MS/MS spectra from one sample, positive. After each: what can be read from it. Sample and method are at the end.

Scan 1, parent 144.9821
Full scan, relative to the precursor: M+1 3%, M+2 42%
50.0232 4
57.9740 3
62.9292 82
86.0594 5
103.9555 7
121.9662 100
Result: Likely inorganic or metal-containing ion. Estimated probability 0.80. RT 7.1 min. Collision energy 57.

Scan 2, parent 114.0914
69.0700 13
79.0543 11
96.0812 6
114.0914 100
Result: C6H12NO+; most likely C6H11NO as [M+H]+. No structure assigned. Estimated probability 0.88. The spectrum may be mixed. RT 7.1 min. Collision energy 57.
Structure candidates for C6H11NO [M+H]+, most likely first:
0.35 Caprolactam, OC1=NCCCCC1
0.65 none of these
Peaks:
69.0700 = C5H9+ (CH3NO lost)
79.0543 = C6H7+ (H2O + NH3 lost)
96.0812 = C6H10N+ (H2O lost)
114.0914 = C6H12NO+ precursor

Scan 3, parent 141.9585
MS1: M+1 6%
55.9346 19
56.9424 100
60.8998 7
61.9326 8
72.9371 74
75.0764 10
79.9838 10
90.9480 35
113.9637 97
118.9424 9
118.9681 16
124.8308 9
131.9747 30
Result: Likely inorganic or metal-containing ion. Estimated probability 0.80. RT 7.1 min. Collision energy 57.

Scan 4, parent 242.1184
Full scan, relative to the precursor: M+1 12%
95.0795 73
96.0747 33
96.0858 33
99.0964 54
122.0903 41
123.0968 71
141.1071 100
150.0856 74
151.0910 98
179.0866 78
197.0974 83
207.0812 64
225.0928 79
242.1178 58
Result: Precursor loses NH3 to 225.0928, H2O + NH3 to 207.0812, CH3NO to 197.0974. Formula: undetermined. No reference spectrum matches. RT 7.1 min. Collision energy 57.

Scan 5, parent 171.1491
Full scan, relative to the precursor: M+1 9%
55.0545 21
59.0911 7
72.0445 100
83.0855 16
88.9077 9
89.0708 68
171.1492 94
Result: [M+H]+ of C9H18N2O, probably 3-Cyclohexyl-1,1-dimethylurea, CN(C)C(=O)NC1CCCCC1. Estimated probability 0.71. RT 7.1 min. Collision energy 57.
Structure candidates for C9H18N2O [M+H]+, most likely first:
0.71 3-Cyclohexyl-1,1-dimethylurea, CN(C)C(=O)NC1CCCCC1
0.29 none of these
Peaks:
55.0545 = C4H7+ (C5H12N2O lost)
72.0445 = C3H6NO+ (C6H13N lost)
83.0855 = C6H11+ (*C1CCCCC1)
89.0708 = C3H9N2O+ (C6H10 lost)
171.1492 = C9H19N2O+ precursor

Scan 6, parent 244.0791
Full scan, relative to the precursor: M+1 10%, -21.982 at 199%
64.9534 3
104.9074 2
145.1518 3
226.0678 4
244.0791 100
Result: Best ion formula, uncertain: C8H15NNaO6+. RT 7.1 min. Collision energy 57.

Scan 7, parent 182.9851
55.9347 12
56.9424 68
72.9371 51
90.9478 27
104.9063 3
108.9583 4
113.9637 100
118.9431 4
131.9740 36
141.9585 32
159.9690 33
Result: Likely inorganic or metal-containing ion. Estimated probability 0.80. RT 7.2 min. Collision energy 57.

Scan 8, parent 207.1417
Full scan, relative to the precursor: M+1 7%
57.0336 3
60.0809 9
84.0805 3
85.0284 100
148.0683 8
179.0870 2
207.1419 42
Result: Candidate ion formulas, none certain: C10H23O2S+ (score 0.11, explains 48%). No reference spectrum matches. RT 7.2 min. Collision energy 57.

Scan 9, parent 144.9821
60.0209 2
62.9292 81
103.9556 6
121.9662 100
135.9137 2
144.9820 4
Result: Likely inorganic or metal-containing ion. Estimated probability 0.80. RT 7.2 min. Collision energy 57.

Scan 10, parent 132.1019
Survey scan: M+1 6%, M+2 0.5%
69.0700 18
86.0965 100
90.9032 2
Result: C6H14NO2+; most likely C6H13NO2 as [M+H]+. No structure assigned. Estimated probability 0.86. RT 7.2 min. Collision energy 57.
Structure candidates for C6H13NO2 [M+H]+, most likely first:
0.29 Isoleucine, CCC(C)C(N)C(=O)O
0.09 Leucine, CC(C)CC(N)C(=O)O
0.06 Norleucine, CCCCC(N)C(=O)O
0.56 none of these
Peaks:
69.0700 = C5H9+ (CH5NO2 lost)
86.0965 = C5H12N+ (CH2O2 lost)

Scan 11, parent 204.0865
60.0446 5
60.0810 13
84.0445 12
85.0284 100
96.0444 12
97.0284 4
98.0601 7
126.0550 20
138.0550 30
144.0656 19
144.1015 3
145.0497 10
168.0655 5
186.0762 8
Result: Tentatively N-acetylglucosamine, CC(=O)NC1C(O)OC(CO)C(O)C1O (C8H15NO6, [M+H-H2O]+). Estimated probability 0.57. The spectrum may be mixed. RT 7.2 min. Collision energy 57.
Structure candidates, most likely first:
0.57 N-acetylglucosamine, CC(=O)NC1C(O)OC(CO)C(O)C1O as [M+H-H2O]+
0.09 N-Acetyl-glucopyranosylamine, CC(=O)NC1OC(CO)C(O)C(O)C1O as [M+H-H2O]+
0.03 CC1=NC2C(O1)OC(CO)C(O)C2O as [M+H]+
0.31 none of these
Peaks:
60.0446 = C2H6NO+ (C6H8O4 lost)
60.0810 = C3H10N+ (C5H4O5 lost)
84.0445 = C4H6NO+ (C4H8O4 lost)
85.0284 = C4H5O2+ (C4H9NO3 lost)
96.0444 = C5H6NO+ (C3H8O4 lost)
97.0284 = C5H5O2+ (C3H9NO3 lost)
98.0601 = C5H8NO+ (C3H6O4 lost)
126.0550 = C6H8NO2+ (C2H6O3 lost)
138.0550 = C7H8NO2+ (CH6O3 lost)
144.0656 = C6H10NO3+ (C2H4O2 lost)
145.0497 = C6H9O4+ (C2H5NO lost)
168.0655 = C8H10NO3+ (2 H2O lost)
186.0762 = C8H12NO4+ (H2O lost)

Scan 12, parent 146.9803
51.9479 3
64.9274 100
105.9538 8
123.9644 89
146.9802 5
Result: Likely inorganic or metal-containing ion. Estimated probability 0.80. RT 7.2 min. Collision energy 57.

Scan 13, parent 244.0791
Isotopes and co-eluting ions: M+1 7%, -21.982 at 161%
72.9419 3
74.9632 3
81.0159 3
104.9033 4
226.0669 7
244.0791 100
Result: Best ion formula, uncertain: C8H15NNaO6+. This scan alone may not settle the call. RT 7.2 min. Collision energy 57.

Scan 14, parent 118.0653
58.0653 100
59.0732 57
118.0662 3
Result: Composition C8H8N+; not identified further. The spectrum may be mixed. RT 7.2 min. Collision energy 57.

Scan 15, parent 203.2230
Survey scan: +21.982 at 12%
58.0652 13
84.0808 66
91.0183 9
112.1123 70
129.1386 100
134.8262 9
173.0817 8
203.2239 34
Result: Tentatively Spermine, NCCCNCCCCNCCCN (C10H26N4, [M+H]+). Likely class: Organonitrogen compounds. Estimated probability 0.68. RT 7.2 min. Collision energy 57.
Structure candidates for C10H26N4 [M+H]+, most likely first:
0.68 Spermine, NCCCNCCCCNCCCN
0.32 none of these
Peaks:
58.0652 = C3H8N+ (C7H19N3 lost)
84.0808 = C5H10N+ (C5H17N3 lost)
129.1386 = C7H17N2+ (C3H10N2 lost)
203.2239 = C10H27N4+ precursor

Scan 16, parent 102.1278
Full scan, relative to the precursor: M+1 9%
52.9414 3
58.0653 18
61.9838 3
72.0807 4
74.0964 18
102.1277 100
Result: [M+H]+ of C6H15N, probably Triethylamine, CCN(CC)CC. Likely class: Organonitrogen compounds. Estimated probability 0.76. RT 7.3 min. Collision energy 57.
Structure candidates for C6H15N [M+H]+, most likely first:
0.76 Triethylamine, CCN(CC)CC
0.24 none of these
Peaks:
58.0653 = C3H8N+ (C3H8 lost)
72.0807 = C4H10N+ (C2H6 lost)
74.0964 = C4H12N+ (C2H4 lost)
102.1277 = C6H16N+ precursor

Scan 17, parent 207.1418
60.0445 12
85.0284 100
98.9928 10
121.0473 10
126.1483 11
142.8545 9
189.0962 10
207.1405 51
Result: Formula: undetermined. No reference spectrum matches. RT 7.3 min. Collision energy 57.

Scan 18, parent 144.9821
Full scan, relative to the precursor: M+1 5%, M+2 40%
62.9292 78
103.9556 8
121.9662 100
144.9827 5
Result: Likely inorganic or metal-containing ion. Estimated probability 0.80. RT 7.3 min. Collision energy 57.

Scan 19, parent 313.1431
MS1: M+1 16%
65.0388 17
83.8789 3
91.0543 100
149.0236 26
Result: [M+H]+ of C19H20O4; probably Benzyl butyl phthalate, CCCCOC(=O)c1ccccc1C(=O)OCc1ccccc1 or a near isomer. Likely class: Benzene and substituted derivatives. Estimated probability 0.85. RT 7.3 min. Collision energy 57.
Structure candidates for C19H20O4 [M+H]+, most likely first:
0.85 Benzyl butyl phthalate, CCCCOC(=O)c1ccccc1C(=O)OCc1ccccc1
0.15 none of these
Peaks:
65.0388 = C5H5+
91.0543 = C7H7+
149.0236 = C8H5O3+ (C11H16O lost)

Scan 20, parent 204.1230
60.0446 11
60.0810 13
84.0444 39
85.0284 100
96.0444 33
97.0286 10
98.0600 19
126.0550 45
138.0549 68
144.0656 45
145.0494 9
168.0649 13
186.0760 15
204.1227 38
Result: [M]+ of C9H18NO4; a weak lead is Acetylcarnitine, CC(=O)OC(CC(=O)O)C[N+](C)(C)C or something close to it. Estimated probability 0.56. The spectrum may be mixed. RT 7.3 min. Collision energy 57.
Structure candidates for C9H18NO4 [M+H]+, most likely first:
0.30 Acetylcarnitine, CC(=O)OC(CC(=O)O)C[N+](C)(C)C
0.70 none of these
Peaks:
60.0446 = C2H6NO+ (C7H12O3 lost)
60.0810 = C3H10N+ (C6H8O4 lost)
84.0444 = C4H6NO+ (C5H12O3 lost)
85.0284 = C4H5O2+ (C5H13NO2 lost)
96.0444 = C5H6NO+ (C4H12O3 lost)
97.0286 = C5H5O2+ (C4H13NO2 lost)
98.0600 = C5H8NO+ (C4H10O3 lost)
126.0550 = C6H8NO2+ (C3H10O2 lost)
138.0549 = C7H8NO2+ (C2H10O2 lost)
144.0656 = C6H10NO3+ (C3H8O lost)
145.0494 = C6H9O4+ (C3H9N lost)
204.1227 = C9H18NO4+ precursor

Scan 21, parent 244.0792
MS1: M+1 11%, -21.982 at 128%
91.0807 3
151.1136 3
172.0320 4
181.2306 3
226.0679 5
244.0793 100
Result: Best ion formula, uncertain: C8H15NNaO6+. RT 7.3 min. Collision energy 57.

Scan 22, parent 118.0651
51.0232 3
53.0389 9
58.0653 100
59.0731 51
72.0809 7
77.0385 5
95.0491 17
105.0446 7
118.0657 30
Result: Composition C8H8N+; not identified further. The spectrum may be mixed. RT 7.3 min. Collision energy 57.

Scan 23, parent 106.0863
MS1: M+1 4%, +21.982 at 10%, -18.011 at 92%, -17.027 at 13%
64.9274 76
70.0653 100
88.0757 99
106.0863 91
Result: [M+H]+ of C4H11NO2, probably Diethanolamine, OCCNCCO. Likely class: Organonitrogen compounds. Estimated probability 0.87. RT 7.3 min. Collision energy 57.
Structure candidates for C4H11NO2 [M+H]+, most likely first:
0.87 Diethanolamine, OCCNCCO
0.13 none of these
Peaks:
70.0653 = C4H8N+ (2 H2O lost)
88.0757 = C4H10NO+ (H2O lost)
106.0863 = C4H12NO2+ precursor

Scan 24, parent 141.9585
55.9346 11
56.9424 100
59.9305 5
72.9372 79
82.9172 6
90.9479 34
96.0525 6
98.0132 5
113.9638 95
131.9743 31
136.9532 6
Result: Likely inorganic or metal-containing ion. Estimated probability 0.80. RT 7.3 min. Collision energy 57.

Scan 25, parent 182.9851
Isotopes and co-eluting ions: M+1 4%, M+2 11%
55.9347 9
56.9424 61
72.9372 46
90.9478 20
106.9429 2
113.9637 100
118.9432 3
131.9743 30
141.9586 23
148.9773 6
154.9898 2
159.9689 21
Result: Likely inorganic or metal-containing ion. Estimated probability 0.80. RT 7.3 min. Collision energy 57.

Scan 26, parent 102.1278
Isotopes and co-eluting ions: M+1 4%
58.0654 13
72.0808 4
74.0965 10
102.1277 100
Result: [M+H]+ of C6H15N, probably Triethylamine, CCN(CC)CC. Likely class: Organonitrogen compounds. Estimated probability 0.77. RT 7.3 min. Collision energy 57.
Structure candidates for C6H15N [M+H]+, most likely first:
0.77 Triethylamine, CCN(CC)CC
0.23 none of these
Peaks:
58.0654 = C3H8N+ (C3H8 lost)
72.0808 = C4H10N+ (C2H6 lost)
74.0965 = C4H12N+ (C2H4 lost)
102.1277 = C6H16N+ precursor

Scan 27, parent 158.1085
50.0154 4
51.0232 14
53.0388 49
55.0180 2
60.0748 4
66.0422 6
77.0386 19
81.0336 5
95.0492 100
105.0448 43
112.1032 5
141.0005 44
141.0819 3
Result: Formula: undetermined. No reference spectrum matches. The spectrum may be mixed. RT 7.3 min. Collision energy 57.

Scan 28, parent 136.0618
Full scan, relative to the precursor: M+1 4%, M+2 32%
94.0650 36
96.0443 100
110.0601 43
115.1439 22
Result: Composition C5H6N5+; not identified further. This scan alone may not settle the call. RT 7.3 min. Collision energy 57.

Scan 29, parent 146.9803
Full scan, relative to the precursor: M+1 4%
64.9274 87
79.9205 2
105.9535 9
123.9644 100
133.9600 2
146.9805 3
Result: Likely inorganic or metal-containing ion. Estimated probability 0.80. RT 7.3 min. Collision energy 57.

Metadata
Organism or sample type: Homo sapiens; Rickettsia parkeri
MS platform: Thermo Q Exactive HF hybrid Orbitrap
Sample metadata: treatment: Rickettsia parkeri infection; strain: A549; material: A549 cells; time: 4 days; genotype: Rickettsia parkeri & human
Title: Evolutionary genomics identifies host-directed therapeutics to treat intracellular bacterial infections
